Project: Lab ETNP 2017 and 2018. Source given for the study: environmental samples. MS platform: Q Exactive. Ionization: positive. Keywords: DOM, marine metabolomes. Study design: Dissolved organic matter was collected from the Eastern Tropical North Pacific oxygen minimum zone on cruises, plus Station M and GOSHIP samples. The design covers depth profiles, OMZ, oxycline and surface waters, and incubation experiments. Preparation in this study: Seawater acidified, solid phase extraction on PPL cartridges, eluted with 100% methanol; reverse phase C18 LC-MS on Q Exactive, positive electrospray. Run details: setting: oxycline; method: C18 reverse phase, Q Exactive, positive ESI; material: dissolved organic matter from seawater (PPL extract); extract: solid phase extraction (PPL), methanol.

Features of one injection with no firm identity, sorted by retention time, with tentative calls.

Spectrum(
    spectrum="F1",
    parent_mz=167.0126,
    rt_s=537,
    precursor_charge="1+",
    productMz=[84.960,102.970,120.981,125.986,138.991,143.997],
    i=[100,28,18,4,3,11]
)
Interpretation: Reads as inorganic or metal-containing ion. Estimated probability 0.80.

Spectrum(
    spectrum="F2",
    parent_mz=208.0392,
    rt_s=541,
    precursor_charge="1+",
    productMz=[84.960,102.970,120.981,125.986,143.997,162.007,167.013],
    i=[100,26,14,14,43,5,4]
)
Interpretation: Probably not a sample metabolite as such: calcium adduct ion, CaC7H10N3O2+. Estimated probability 0.80.

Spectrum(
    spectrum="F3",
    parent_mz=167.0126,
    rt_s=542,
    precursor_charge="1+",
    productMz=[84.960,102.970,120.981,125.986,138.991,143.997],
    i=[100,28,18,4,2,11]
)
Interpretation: Reads as inorganic or metal-containing ion. Estimated probability 0.80.

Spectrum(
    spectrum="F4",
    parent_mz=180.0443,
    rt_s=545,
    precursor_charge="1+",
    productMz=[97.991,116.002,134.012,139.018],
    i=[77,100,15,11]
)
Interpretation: Probably not a sample metabolite as such: calcium adduct ion, CaC6H10N3O+. Estimated probability 0.90.

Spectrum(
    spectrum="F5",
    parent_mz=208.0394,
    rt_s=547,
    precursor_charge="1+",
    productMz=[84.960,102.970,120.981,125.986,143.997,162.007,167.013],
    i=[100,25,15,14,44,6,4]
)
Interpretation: Probably not a sample metabolite as such: calcium adduct ion, CaC7H10N3O2+. Estimated probability 0.80.

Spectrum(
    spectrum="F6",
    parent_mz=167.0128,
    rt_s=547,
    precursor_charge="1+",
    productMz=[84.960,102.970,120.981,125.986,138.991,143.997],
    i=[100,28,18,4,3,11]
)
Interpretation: Reads as inorganic or metal-containing ion. Estimated probability 0.80.

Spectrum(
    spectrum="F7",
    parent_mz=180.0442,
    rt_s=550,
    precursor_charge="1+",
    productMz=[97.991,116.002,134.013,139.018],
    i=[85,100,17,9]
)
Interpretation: Probably not a sample metabolite as such: calcium adduct ion, CaC6H10N3O+. Estimated probability 0.90.

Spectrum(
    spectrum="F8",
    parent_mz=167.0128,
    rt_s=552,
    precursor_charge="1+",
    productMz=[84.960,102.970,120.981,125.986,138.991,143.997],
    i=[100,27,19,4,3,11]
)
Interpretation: Reads as inorganic or metal-containing ion. Estimated probability 0.80.

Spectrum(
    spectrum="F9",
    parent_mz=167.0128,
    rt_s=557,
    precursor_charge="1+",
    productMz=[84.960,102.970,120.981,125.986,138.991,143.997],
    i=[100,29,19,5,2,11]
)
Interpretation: Reads as inorganic or metal-containing ion. Estimated probability 0.80.

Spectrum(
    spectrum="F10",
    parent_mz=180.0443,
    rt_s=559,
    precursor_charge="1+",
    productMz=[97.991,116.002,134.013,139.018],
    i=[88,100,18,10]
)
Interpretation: Probably not a sample metabolite as such: calcium adduct ion, CaC6H10N3O+. Estimated probability 0.90.

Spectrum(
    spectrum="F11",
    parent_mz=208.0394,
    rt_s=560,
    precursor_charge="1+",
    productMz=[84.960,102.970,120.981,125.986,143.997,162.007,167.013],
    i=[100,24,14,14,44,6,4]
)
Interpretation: Probably not a sample metabolite as such: calcium adduct ion, CaC7H10N3O2+. Estimated probability 0.80.

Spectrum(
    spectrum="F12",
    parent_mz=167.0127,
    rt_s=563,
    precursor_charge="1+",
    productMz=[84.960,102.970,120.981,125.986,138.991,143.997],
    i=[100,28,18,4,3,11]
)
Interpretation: Reads as inorganic or metal-containing ion. Estimated probability 0.80.

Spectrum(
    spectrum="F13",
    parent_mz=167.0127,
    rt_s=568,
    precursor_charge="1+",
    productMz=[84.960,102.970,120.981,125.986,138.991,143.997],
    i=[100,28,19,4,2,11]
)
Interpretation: Reads as inorganic or metal-containing ion. Estimated probability 0.80.

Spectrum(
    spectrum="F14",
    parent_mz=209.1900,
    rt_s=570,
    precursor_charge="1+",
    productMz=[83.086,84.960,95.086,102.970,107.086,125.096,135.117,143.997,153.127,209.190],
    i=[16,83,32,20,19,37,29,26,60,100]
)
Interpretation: Precursor loses C4H8 to 153.127. Composition C14H25O+; not identified further. Estimated probability 0.97.
Possible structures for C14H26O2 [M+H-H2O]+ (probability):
  2,4,7,9-Tetramethyl-5-decyne-4,7-diol, CC(C)CC(C)(O)C#CC(C)(O)CC(C)C (0.30)
  something else (0.70)

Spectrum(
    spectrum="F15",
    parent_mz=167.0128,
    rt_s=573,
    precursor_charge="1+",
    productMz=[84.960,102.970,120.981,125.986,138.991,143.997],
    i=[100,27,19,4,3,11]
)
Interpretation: Reads as inorganic or metal-containing ion. Estimated probability 0.80.

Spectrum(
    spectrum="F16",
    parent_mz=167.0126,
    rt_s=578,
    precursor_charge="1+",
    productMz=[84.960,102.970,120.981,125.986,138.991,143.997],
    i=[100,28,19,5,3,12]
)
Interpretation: Reads as inorganic or metal-containing ion. Estimated probability 0.80.

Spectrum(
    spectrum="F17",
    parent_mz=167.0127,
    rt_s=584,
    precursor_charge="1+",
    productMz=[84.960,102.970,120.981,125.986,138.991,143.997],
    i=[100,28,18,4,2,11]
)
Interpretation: Reads as inorganic or metal-containing ion. Estimated probability 0.80.

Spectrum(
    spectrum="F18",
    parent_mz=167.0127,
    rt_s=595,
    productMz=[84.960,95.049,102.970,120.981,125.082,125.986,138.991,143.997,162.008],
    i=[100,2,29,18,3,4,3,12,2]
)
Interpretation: Reads as inorganic or metal-containing ion. Estimated probability 0.80.

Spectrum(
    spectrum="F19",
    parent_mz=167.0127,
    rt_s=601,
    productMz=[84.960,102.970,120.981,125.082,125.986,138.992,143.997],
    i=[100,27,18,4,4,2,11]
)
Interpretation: Reads as inorganic or metal-containing ion. Estimated probability 0.80.

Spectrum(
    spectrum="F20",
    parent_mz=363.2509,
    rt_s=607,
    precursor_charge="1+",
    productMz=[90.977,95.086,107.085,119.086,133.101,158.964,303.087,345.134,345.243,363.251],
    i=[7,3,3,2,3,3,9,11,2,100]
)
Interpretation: Low-mass fragments fit 133.101 C10H13+, 107.085 C8H11+, 95.086 C7H11+. Formula: undetermined. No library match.

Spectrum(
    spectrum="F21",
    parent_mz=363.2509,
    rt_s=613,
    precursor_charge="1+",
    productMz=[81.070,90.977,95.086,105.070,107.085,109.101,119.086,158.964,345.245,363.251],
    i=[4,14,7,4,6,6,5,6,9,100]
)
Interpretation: Fragment formulas: 109.101 C8H13+, 95.086 C7H11+. Tentative composition C22H35O4+. Estimated probability 0.79.

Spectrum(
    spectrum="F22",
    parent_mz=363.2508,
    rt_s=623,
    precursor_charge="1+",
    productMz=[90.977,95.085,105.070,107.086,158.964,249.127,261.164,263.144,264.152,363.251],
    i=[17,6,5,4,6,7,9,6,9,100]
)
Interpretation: Tentative composition C22H35O4+. This scan alone may not settle the call.

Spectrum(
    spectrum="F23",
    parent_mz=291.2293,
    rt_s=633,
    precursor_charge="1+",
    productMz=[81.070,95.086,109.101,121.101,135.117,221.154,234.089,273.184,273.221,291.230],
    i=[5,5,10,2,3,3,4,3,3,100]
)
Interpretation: Tentatively the lipid FA 17:1 (C17H32O2, [M+Na]+). Estimated probability 0.63.

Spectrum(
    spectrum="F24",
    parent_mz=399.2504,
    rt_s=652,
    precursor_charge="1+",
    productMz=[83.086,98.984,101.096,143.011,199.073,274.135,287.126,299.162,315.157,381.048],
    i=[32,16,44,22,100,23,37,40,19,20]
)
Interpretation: [M+H]+ of C18H39O7P, probably Tri(butoxyethyl)phosphate, CCCCOCCOP(=O)(OCCOCCCC)OCCOCCCC. Class: Organic phosphoric acids and derivatives. Estimated probability 0.90.
Possible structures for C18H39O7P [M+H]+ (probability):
  Tri(butoxyethyl)phosphate, CCCCOCCOP(=O)(OCCOCCCC)OCCOCCCC (0.90)
  something else (0.10)

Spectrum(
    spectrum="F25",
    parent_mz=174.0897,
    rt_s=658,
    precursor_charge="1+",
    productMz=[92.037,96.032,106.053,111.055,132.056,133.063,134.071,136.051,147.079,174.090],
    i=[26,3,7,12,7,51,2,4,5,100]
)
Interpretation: Precursor loses HCN to 147.079. Low-mass fragments fit 132.056 C7H6N3+. Formula: undetermined. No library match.

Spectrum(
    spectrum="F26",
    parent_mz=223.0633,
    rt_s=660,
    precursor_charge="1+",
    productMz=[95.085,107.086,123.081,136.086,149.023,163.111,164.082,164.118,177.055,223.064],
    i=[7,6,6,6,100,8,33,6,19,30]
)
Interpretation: Low-mass fragments fit 136.086 C7H10N3+, 107.086 C8H11+, 95.085 C7H11+. Formula: undetermined. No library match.

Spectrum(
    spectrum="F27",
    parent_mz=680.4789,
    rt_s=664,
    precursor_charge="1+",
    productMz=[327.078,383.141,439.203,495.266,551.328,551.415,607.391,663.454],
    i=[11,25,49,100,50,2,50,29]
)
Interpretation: Precursor loses NH3 to 663.454. Peaks explained: 607.391 C38H56O4P+, 551.328 C34H48O4P+, 495.266 C30H40O4P+, 439.203 C26H32O4P+. [M+NH4]+ of C42H63O4P, probably Tris(2,4-di-tert-butylphenyl)phosphate, CC(C)(C)c1ccc(OP(=O)(Oc2ccc(C(C)(C)C)cc2C(C)(C)C)Oc2ccc(C(C)(C)C)cc2C(C)(C)C)c(C(C)(C)C)c1. Class: Organic phosphoric acids and derivatives. Estimated probability 0.84.
Possible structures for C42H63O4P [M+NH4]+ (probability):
  Tris(2,4-di-tert-butylphenyl)phosphate, CC(C)(C)c1ccc(OP(=O)(Oc2ccc(C(C)(C)C)cc2C(C)(C)C)Oc2ccc(C(C)(C)C)cc2C(C)(C)C)c(C(C)(C)C)c1 (0.84)
  something else (0.16)

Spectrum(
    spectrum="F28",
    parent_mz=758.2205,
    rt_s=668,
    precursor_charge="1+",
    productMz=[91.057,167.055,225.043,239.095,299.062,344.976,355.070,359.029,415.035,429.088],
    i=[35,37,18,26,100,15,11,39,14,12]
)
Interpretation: Reads as siloxane background ion. Estimated probability 0.95.

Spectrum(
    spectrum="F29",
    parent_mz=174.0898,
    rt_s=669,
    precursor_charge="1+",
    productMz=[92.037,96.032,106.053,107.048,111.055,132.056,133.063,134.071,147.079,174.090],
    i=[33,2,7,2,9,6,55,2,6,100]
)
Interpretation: Precursor loses HCN to 147.079. Low-mass fragments fit 132.056 C7H6N3+. Formula: undetermined. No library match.

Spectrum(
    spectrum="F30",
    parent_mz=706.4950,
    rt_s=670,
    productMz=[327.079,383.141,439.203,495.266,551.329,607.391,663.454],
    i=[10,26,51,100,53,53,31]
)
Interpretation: Ranked ion formulas (unconfirmed): C44H69NO4P+ (score 0.10, explains 95%). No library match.

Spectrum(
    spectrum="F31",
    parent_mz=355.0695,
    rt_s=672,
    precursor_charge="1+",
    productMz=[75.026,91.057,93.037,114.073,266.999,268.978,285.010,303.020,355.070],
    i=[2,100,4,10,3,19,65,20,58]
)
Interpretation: Reads as siloxane background ion. Estimated probability 0.95.

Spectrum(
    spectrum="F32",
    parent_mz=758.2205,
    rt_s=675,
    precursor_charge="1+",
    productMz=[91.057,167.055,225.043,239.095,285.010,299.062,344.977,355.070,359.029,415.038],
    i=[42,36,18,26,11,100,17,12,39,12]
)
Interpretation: Reads as siloxane background ion. Estimated probability 0.95.

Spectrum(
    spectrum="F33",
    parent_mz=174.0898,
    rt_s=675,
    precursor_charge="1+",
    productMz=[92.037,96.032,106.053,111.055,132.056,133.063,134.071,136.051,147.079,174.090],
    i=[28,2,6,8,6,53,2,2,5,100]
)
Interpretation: Low-mass fragments fit 132.056 C7H6N3+. Formula: undetermined. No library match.

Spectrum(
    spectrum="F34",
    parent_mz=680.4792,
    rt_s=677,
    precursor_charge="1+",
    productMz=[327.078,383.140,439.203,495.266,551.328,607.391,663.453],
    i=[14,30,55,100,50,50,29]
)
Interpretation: Precursor loses NH3 to 663.453. [M+NH4]+ of C42H63O4P, probably Tris(2,4-di-tert-butylphenyl)phosphate, CC(C)(C)c1ccc(OP(=O)(Oc2ccc(C(C)(C)C)cc2C(C)(C)C)Oc2ccc(C(C)(C)C)cc2C(C)(C)C)c(C(C)(C)C)c1. Class: Organic phosphoric acids and derivatives. Estimated probability 0.84.
Possible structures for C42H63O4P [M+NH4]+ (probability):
  Tris(2,4-di-tert-butylphenyl)phosphate, CC(C)(C)c1ccc(OP(=O)(Oc2ccc(C(C)(C)C)cc2C(C)(C)C)Oc2ccc(C(C)(C)C)cc2C(C)(C)C)c(C(C)(C)C)c1 (0.84)
  something else (0.16)
